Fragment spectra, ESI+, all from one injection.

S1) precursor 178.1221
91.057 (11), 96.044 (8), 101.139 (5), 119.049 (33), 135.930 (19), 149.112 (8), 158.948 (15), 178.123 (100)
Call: The ion is C11H16NO+. This scan alone may not settle the call. Retention time: 9.0 min.

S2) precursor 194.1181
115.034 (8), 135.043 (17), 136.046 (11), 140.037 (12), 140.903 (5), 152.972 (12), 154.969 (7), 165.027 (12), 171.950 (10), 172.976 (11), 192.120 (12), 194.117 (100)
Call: Ion formula probably C11H16NO2+. This scan alone may not settle the call. Retention time: 8.6 min.

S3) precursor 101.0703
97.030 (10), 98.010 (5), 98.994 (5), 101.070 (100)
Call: Ion formula probably C4H9N2O+. This scan alone may not settle the call. Retention time: 9.1 min.

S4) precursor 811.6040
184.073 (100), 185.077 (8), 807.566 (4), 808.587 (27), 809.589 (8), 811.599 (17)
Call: Lipid PC 38:4 (C46H84NO8P, [M+H]+); chains and positions are not fixed. The selected precursor is its M+1 isotope peak. Retention time: 9.2 min.

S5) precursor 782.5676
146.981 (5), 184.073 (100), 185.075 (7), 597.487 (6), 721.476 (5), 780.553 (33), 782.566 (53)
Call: Ion formula probably C44H81NO8P+. Class: Glycerophospholipids. Retention time: 9.0 min.
Annotated peaks: 184.073: C5H15NO4P+; 782.566: precursor

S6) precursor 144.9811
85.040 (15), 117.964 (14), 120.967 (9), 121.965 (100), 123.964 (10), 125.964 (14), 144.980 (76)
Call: Reads as inorganic or metal-containing ion. Retention time: 9.2 min.

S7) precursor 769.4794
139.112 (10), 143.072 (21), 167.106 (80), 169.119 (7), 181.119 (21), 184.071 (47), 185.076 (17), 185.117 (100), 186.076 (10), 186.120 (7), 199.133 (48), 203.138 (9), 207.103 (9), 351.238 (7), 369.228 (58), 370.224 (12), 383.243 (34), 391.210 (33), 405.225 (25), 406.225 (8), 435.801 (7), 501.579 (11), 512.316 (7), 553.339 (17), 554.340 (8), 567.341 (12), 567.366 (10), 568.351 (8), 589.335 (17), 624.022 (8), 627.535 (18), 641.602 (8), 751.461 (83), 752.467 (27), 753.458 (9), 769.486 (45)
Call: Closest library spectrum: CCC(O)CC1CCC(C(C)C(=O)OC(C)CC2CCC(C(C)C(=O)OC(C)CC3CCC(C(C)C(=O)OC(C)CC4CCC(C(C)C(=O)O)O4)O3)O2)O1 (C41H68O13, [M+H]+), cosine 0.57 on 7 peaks; too weak to name it. Retention time: 8.8 min.

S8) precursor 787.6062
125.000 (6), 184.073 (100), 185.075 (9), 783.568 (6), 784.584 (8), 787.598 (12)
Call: Ion formula probably C44H85NO8P+. The selected precursor is its M+1 isotope peak. Retention time: 8.9 min.

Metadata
Organism: Mus musculus
Instrument: maXis
Dataset: CalTech murine model autism study
Keywords: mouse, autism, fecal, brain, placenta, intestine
